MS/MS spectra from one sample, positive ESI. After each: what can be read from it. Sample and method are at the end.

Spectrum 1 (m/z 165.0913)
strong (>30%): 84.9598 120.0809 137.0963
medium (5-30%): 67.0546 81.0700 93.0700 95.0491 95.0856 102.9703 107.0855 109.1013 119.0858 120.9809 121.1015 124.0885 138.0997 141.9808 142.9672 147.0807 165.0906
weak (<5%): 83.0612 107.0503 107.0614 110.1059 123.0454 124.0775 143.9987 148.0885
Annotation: Precursor loses CO to 137.0963. Small ions: 120.0809 C8H10N+, 109.1013 C8H13+, 67.0546 C5H7+. Retention time: 2.2 min.

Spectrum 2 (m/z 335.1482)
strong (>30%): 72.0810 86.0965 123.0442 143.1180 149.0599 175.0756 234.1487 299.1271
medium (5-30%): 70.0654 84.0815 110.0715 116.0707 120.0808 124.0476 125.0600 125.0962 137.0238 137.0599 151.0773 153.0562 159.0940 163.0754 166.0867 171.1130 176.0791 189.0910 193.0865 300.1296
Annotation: Precursor loses 2 H2O to 299.1271. Small ions: 86.0965 C5H12N+, 72.0810 C4H10N+, 70.0654 C4H8N+. Retention time: 2.2 min.

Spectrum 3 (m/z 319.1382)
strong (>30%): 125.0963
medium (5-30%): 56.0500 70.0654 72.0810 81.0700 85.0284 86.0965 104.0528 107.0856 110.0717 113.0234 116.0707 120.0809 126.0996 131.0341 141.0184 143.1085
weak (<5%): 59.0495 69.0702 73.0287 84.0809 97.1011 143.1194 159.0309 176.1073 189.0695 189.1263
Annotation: Small ions: 107.0856 C8H11+, 86.0965 C5H12N+, 81.0700 C6H9+. Retention time: 2.1 min.

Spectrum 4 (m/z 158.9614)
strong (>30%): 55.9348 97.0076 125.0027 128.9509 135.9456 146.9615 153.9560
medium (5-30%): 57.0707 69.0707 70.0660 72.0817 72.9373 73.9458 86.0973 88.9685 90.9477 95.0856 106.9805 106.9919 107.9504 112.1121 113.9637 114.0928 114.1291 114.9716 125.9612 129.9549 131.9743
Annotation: Likely inorganic or metal-containing ion. Confidence 0.80. Retention time: 2.1 min.

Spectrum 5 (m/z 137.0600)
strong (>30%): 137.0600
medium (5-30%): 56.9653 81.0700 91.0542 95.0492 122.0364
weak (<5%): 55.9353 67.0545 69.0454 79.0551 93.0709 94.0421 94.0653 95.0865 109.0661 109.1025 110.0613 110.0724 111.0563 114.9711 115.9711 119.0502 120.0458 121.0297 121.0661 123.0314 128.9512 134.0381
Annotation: Precursor loses CO to 109.0661, C2H2O to 95.0492, CO2 to 93.0709, CH2O2 to 91.0542. Composition C8H9O2+; not identified further. May be an in-source fragment. Retention time: 2.2 min.

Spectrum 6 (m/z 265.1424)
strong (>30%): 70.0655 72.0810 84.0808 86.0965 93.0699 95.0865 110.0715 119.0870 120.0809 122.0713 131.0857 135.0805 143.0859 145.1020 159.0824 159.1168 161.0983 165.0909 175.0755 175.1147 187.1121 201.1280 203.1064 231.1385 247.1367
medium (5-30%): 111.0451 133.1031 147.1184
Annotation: Small ions: 120.0809 C8H10N+, 86.0965 C5H12N+, 72.0810 C4H10N+. Retention time: 2.1 min.

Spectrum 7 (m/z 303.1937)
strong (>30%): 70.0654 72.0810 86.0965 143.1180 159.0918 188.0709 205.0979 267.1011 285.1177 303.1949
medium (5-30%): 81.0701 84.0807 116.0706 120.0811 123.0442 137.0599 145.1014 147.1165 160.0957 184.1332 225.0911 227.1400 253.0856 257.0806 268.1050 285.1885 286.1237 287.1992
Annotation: Small ions: 86.0965 C5H12N+, 72.0810 C4H10N+, 70.0654 C4H8N+. Retention time: 2.1 min.

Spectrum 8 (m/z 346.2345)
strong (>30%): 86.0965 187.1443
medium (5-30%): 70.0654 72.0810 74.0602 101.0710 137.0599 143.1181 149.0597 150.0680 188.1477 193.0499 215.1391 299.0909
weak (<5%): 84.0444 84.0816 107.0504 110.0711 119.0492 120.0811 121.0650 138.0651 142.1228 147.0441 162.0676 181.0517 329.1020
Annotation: [M+H]+ of C16H31N3O5; a weak lead is Thr-Leu-Ile, CCC(C)C(NC(=O)C(CC(C)C)NC(=O)C(N)C(C)O)C(=O)O or something close to it. Class: Polypeptides. Confidence 0.52. Retention time: 2.2 min.
Ranked candidates for C16H31N3O5 [M+H]+: 0.18 Thr-Ile-Ile, CCC(C)C(NC(=O)C(NC(=O)C(N)C(C)O)C(C)CC)C(=O)O | 0.05 Thr-Leu-Ile, CCC(C)C(NC(=O)C(CC(C)C)NC(=O)C(N)C(C)O)C(=O)O | 0.04 Thr-Ile-Leu, CCC(C)C(NC(=O)C(N)C(C)O)C(=O)NC(CC(C)C)C(=O)O | 0.73 other

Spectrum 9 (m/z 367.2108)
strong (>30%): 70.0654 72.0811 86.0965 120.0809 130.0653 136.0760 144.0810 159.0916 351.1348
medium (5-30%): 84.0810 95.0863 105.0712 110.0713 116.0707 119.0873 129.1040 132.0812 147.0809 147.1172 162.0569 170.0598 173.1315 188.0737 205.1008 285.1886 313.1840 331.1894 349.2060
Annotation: Precursor loses 2 H2O to 331.1894. Small ions: 159.0916 C10H11N2+, 86.0965 C5H12N+, 70.0654 C4H8N+. Retention time: 2.2 min.

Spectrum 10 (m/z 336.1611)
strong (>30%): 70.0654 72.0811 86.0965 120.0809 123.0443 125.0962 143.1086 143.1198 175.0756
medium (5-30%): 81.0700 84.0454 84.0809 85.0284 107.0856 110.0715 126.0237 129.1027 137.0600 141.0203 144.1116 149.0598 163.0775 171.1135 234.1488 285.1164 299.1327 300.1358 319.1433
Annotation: Small ions: 120.0809 C8H10N+, 86.0965 C5H12N+, 72.0811 C4H10N+. Tentative formulas, best first: C21H22NO3+ (78% of fragment height). Retention time: 2.1 min.

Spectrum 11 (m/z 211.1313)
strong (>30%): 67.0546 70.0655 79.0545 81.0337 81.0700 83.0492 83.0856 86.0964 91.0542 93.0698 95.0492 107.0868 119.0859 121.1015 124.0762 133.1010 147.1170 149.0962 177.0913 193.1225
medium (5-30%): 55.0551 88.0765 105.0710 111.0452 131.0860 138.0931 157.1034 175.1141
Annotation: Small ions: 91.0542 C7H7+, 86.0964 C5H12N+, 83.0856 C6H11+. Retention time: 2.2 min.

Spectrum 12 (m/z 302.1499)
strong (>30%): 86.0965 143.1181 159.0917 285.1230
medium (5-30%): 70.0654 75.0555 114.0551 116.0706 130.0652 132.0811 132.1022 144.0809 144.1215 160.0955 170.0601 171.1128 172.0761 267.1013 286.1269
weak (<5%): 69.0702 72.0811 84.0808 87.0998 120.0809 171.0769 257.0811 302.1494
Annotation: Precursor loses NH3 to 285.1230. Likely trp-pro, NC(Cc1c[nH]c2ccccc12)C(=O)N1CCCC1C(=O)O or a close isomer (C16H19N3O3, [M+H]+). Confidence 0.79. Retention time: 2.1 min.
Ranked candidates for C16H19N3O3 [M+H]+: 0.79 trp-pro, NC(Cc1c[nH]c2ccccc12)C(=O)N1CCCC1C(=O)O | 0.21 other

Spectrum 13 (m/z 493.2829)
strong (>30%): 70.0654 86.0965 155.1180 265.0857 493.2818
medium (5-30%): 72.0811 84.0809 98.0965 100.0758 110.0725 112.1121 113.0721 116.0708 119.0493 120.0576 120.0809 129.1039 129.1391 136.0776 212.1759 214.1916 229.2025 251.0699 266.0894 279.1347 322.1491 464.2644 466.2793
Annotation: Tentative composition C28H37N4O4+. Confidence 0.50. Retention time: 2.2 min.
Ranked candidates for C28H36N4O4 [M+H]+: 0.21 O=C1C2c3cc(ccc3OC2c2ccc(O)cc2)C2CC(O)=NCCCN1CCCCNCCCN2 | 0.79 other

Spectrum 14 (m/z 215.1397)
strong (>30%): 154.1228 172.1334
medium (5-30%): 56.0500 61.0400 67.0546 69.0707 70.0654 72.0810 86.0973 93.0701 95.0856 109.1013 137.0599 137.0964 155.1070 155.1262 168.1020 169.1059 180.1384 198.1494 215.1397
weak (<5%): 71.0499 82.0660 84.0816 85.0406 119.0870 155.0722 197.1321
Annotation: Precursor loses HNCO to 172.1334. Likely formula C10H18N2O3 ([M+H]+, ion C10H19N2O3+). Confidence 0.73. Retention time: 2.2 min.
Ranked candidates for C10H18N2O3 [M+H]+: 0.18 Dethiobiotin, CC1NC(=O)NC1CCCCCC(=O)O | 0.82 other

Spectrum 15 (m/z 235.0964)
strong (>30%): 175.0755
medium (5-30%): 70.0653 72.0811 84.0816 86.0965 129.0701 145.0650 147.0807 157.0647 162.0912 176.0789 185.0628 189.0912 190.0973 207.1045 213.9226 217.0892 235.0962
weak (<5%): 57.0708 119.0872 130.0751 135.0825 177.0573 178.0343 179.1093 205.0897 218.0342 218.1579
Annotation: Precursor loses CH2O2 to 189.0912, C2H4O2 to 175.0755. Small ions: 129.0701 C10H9+, 86.0965 C5H12N+, 70.0653 C4H8N+. Retention time: 2.1 min.

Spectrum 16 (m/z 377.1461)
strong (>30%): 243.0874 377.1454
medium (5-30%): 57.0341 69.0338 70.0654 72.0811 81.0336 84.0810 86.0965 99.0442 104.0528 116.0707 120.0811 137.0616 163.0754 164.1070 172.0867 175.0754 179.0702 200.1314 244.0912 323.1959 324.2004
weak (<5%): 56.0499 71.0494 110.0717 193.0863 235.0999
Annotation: Likely Riboflavin, Cc1cc2nc3c(=O)[nH]c(=O)nc-3n(CC(O)C(O)C(O)CO)c2cc1C (C17H20N4O6, [M+H]+). Confidence 0.80. Retention time: 2.1 min.
Ranked candidates for C17H20N4O6 [M+H]+: 0.80 Riboflavin, Cc1cc2nc3c(=O)[nH]c(=O)nc-3n(CC(O)C(O)C(O)CO)c2cc1C | 0.04 Cc1cc2nc3[nH]c(=O)n(CC(O)C(O)C(O)CO)c(=O)c3nc2cc1C | 0.16 other

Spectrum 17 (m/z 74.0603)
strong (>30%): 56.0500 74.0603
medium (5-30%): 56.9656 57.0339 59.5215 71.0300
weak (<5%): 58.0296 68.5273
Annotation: Precursor loses NH3 to 57.0339, H2O to 56.0500. Likely formula C3H7NO ([M+H]+, ion C3H8NO+). Confidence 0.99. Retention time: 2.1 min.
Ranked candidates for C3H7NO [M+H]+: 0.27 Aminoacetone, CC(=O)CN | 0.04 Propanamide, CCC(N)=O | 0.03 3-Aminopropanal, NCCC=O | 0.66 other

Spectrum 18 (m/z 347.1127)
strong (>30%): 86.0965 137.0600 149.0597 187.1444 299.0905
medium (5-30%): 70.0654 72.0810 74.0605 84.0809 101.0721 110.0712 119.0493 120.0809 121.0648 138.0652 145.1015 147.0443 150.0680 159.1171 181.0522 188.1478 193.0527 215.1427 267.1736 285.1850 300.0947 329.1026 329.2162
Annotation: Precursor loses H2O to 329.1026. Small ions: 101.0721 C4H9N2O+, 86.0965 C5H12N+, 70.0654 C4H8N+. Retention time: 2.2 min.

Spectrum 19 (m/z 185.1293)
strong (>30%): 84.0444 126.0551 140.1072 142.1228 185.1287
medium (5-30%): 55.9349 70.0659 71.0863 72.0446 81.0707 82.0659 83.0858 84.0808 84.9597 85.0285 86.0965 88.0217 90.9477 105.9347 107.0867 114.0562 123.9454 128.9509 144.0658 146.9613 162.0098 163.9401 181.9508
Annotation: Precursor loses HNCO to 142.1228, CH3NO to 140.1072, C3H9N to 126.0551. Likely formula C9H16N2O2 ([M+H]+, ion C9H17N2O2+). Confidence 0.86. Retention time: 2.2 min.

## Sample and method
Source: Mus musculus
Acquired on: Q-Exactive
Preparation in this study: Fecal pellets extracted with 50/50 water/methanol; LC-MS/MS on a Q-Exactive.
Sample metadata: cage: 1; treatment: intermittent hypoxia (IHH); setting: In chamber; extract: 50/50 water/methanol; latitude and longitude as deposited: 32.84 N, 117.26 W; medium: high-fat diet; material: feces; dose: 8 weeks; genotype: LDLR knockout; time: collection 10
Dataset: Mouse Fecal Metabolites
